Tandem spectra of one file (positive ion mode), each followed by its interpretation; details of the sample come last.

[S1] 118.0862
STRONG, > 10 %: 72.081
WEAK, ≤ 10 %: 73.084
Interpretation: Ion formula C5H12NO2+; adduct and structure open. A better scan would help confirm this. (p = 0.97). RT = 565 s Collision energy 20.
Annotated peaks: 72.081 C4H10N+ (CH2O2 lost)

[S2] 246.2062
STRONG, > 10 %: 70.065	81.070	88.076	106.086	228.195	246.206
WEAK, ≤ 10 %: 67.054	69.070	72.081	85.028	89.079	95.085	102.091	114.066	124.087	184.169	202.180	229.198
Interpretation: C13H28NO3+; most likely C13H27NO3 as [M+H]+. No structure assigned. (p = 0.82). RT = 572 s Collision energy 20.
Annotated peaks: 67.054 C5H7+; 69.070 C5H9+; 70.065 C4H8N+; 72.081 C4H10N+; 81.070 C6H9+; 85.028 C4H5O2+; 88.076 C4H10NO+; 95.085 C7H11+; 102.091 C5H12NO+; 106.086 C4H12NO2+; 184.169 C11H22NO+ (C2H6O2 lost); 202.180 C11H24NO2+ (C2H4O lost); 228.195 C13H26NO2+ (H2O lost); 246.206 precursor

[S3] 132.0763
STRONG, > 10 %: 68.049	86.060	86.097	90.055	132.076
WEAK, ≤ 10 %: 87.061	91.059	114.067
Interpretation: [M+H]+ of C4H9N3O2, probably Creatine, CN(CC(=O)O)C(=N)N. RT = 577 s Collision energy 20.

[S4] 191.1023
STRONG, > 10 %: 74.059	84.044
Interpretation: C7H15N2O4+; most likely C7H14N2O4 as [M+H]+. No structure assigned. Likely class: Carboxylic acids and derivatives. A better scan would help confirm this. (p = 0.92). RT = 599 s Collision energy 20.
Structure candidates for C7H14N2O4 [M+H]+, most likely first: n5-(2-hydroxyethyl)-l-glutamine, NC(CCC(=O)NCCO)C(=O)O: 0.37; other: 0.63
Annotated peaks: 74.059 C3H8NO+; 84.044 C4H6NO+

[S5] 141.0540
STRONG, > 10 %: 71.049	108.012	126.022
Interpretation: Best ion formula, uncertain: C7H9O3+. This ion alone may not settle the call. Some main peaks are unassigned, so the spectrum may be mixed. RT = 624 s Collision energy 20.

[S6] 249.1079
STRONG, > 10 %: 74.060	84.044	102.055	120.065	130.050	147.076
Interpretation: [M+H]+ of C9H16N2O6, probably gamma-glutamylthreonine, CC(O)C(NC(=O)CCC(N)C(=O)O)C(=O)O. Likely class: Carboxylic acids and derivatives. (p = 0.75). RT = 631 s Collision energy 20.
Structure candidates for C9H16N2O6 [M+H]+, most likely first: gamma-glutamylthreonine, CC(O)C(NC(=O)CCC(N)C(=O)O)C(=O)O: 0.75; other: 0.25
Annotated peaks: 74.060 C3H8NO+; 84.044 C4H6NO+; 102.055 C4H8NO2+ (piece *CCC(N)C(=O)O); 120.065 C4H10NO3+ (piece *NC(C(=O)O)C(C)O); 130.050 C5H8NO3+ (piece *C(=O)CCC(N)C(=O)O); 147.076 C5H11N2O3+ (piece *NC(=O)CCC(N)C(=O)O)

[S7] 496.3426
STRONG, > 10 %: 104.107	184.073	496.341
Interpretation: Ion formula C24H51NO7P+; adduct and structure open. (p = 1.00). RT = 636 s Collision energy 20.
Annotated peaks: 104.107 C5H14NO+; 184.073 C5H15NO4P+; 496.341 precursor

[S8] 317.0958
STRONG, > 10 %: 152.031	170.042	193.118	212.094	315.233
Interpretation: [2M+Na]+ of C5H9NO4, probably glutamic acid, NC(CCC(=O)O)C(=O)O. Likely class: Carboxylic acids and derivatives. This ion alone may not settle the call. (p = 0.87). RT = 637 s Collision energy 20.
Annotated peaks: 152.031 C5H7NNaO3+; 170.042 C5H9NNaO4+; 193.118 C7H17N2O4+

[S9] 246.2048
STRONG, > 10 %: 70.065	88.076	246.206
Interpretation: Ion formula C13H28NO3+; adduct and structure open. A better scan would help confirm this. (p = 0.94). RT = 667 s Collision energy 20.
Structure candidates for C13H27NO3 [M+H]+, most likely first: N-(1,3-dihydroxybutan-2-yl)nonanamide, CCCCCCCCC(=O)NC(CO)C(C)O: 0.10; other: 0.90
Annotated peaks: 70.065 C4H8N+; 88.076 C4H10NO+; 246.206 precursor

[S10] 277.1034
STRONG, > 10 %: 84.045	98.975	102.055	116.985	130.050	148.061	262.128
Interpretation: Ion formula C10H17N2O7+; adduct and structure open. (p = 0.97). RT = 690 s Collision energy 20.
Annotated peaks: 84.045 C4H6NO+; 102.055 C4H8NO2+; 130.050 C5H8NO3+; 148.061 C5H10NO4+

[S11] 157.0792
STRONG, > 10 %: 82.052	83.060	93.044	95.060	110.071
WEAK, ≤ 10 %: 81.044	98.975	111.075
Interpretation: [M+H]+ of C6H9N3O2, probably histidine, NC(Cc1c[nH]cn1)C(=O)O. Likely class: Carboxylic acids and derivatives. The selected precursor is its M+1 isotope peak. (p = 0.79). RT = 707 s Collision energy 20.

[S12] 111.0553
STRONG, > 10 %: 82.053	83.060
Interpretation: [M+H]+ of C5H6N2O, probably Imidazole-4-acetaldehyde, O=CCc1c[nH]cn1. Likely class: Azoles. (p = 0.82). RT = 711 s Collision energy 20.
Structure candidates for C5H6N2O [M+H]+, most likely first: Imidazole-4-acetaldehyde, O=CCc1c[nH]cn1: 0.82; other: 0.18
Annotated peaks: 83.060 C4H7N2+ (CO lost)

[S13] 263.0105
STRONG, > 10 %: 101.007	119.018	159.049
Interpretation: [M+Na]+ of C6H12N2O4S2, probably Cystine, NC(CSSCC(N)C(=O)O)C(=O)O. Likely class: Carboxylic acids and derivatives. This ion alone may not settle the call. (p = 0.85). RT = 720 s Collision energy 20.

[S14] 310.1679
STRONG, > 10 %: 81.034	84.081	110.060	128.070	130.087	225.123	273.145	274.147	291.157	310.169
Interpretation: Ion formula C12H25N2O7+; adduct and structure open. The selected precursor is its M+1 isotope peak. (p = 0.92). RT = 946 s Collision energy 20.

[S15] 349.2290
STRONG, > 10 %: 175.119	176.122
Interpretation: [2M+H]+ of C6H14N4O2; best candidate, uncertain: Arginine, NC(N)=NCCCC(N)C(=O)O. This ion alone may not settle the call. (p = 0.59). RT = 1016 s Collision energy 20.
Annotated peaks: 175.119 C6H15N4O2+

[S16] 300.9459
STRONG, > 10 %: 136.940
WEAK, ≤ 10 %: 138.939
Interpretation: Reads as inorganic or metal-containing ion. A better scan would help confirm this. (p = 0.78). RT = 1078 s Collision energy 20.

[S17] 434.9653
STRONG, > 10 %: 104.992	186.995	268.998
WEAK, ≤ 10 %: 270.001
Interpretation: Probably not a sample metabolite as such: salt cluster ion, C7H13O12PNa5+. (p = 0.81) The spectrum may be mixed. RT = 1078 s Collision energy 20.

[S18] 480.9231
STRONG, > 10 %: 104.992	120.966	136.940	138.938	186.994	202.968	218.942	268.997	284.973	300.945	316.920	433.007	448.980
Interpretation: Reads as inorganic or metal-containing ion. (p = 0.80). RT = 1085 s Collision energy 20.

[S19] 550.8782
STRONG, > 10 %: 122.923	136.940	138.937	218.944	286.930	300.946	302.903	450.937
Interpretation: Reads as inorganic or metal-containing ion. (p = 0.80). RT = 1105 s Collision energy 20.

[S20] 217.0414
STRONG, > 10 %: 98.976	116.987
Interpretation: Reads as inorganic or metal-containing ion. A better scan would help confirm this. (p = 0.78). RT = 1438 s Collision energy 20.

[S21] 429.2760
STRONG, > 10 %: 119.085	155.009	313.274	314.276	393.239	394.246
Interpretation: Tentatively the lipid LPA 16:0 (C19H39O7P, [M+NH4]+). The selected precursor is its M+1 isotope peak. (p = 0.68). RT = 1677 s Collision energy 20.

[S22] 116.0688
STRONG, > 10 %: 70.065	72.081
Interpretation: C5H10NO2+; most likely C5H9NO2 as [M+H]+. No structure assigned. (p = 0.95). RT = 1890 s Collision energy 20.
Structure candidates for C5H9NO2 [M+H]+, most likely first: Proline, O=C(O)C1CCCN1: 0.14; 3,5-dimethyl-1,3-oxazolidin-2-one, CC1CN(C)C(=O)O1: 0.05; other: 0.81
Annotated peaks: 70.065 C4H8N+ (CH2O2 lost); 72.081 C4H10N+ (CO2 lost)

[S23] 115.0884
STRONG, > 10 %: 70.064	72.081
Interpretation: C5H11N2O+; most likely C5H10N2O as [M+H]+. No structure assigned. (p = 0.80) The spectrum may be mixed. RT = 1891 s Collision energy 20.
Annotated peaks: 70.064 C4H8N+ (CH3NO lost); 72.081 C4H10N+ (HNCO lost)

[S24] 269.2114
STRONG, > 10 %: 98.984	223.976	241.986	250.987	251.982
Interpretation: Reads as inorganic or metal-containing ion. (p = 0.80). RT = 1915 s Collision energy 20.

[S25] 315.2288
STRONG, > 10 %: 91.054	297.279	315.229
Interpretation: Best ion formula, uncertain: C21H31O2+. A better scan would help confirm this. (p = 0.77). RT = 1923 s Collision energy 20.
Annotated peaks: 91.054 C7H7+; 315.229 precursor

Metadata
Organism or sample type: Homo sapiens
MS platform: Bruker Impact II QqTOF
Sample metadata: material: serum; method: HILIC; SeQuant ZIC-pHILIC Column; Bruker Impact II QqTOF; clinical group: compensated NAFLD-related cirrhosis; chromatography: HILIC; SeQuant ZIC-pHILIC Column
Project: Cirrhosis-related metabolomics study
